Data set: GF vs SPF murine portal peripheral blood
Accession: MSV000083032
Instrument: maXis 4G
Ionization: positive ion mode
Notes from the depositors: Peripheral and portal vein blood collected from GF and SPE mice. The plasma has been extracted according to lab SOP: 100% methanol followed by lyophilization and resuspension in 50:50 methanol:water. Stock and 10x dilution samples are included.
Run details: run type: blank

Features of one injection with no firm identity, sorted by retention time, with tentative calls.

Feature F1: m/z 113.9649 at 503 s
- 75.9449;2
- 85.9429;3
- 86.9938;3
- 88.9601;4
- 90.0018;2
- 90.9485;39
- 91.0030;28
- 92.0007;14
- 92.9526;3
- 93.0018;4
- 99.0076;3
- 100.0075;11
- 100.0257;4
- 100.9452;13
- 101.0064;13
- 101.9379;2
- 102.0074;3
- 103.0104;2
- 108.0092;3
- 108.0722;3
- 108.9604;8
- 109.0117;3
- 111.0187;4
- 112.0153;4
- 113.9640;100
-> Unassigned.

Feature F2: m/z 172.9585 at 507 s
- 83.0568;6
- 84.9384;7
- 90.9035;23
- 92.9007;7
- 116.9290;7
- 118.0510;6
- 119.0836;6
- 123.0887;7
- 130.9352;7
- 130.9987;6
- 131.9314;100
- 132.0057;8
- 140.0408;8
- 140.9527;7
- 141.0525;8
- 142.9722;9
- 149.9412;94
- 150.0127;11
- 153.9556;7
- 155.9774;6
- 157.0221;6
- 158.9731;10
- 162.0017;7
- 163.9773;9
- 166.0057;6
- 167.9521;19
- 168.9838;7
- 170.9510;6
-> Likely inorganic or metal-containing ion. Confidence 0.65.

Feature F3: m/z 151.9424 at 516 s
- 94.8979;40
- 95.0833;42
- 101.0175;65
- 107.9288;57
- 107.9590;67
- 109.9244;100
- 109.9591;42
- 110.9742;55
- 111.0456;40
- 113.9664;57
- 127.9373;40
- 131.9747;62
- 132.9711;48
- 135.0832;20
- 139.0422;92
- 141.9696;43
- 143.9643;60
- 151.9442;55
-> Likely inorganic or metal-containing ion. Confidence 0.65.
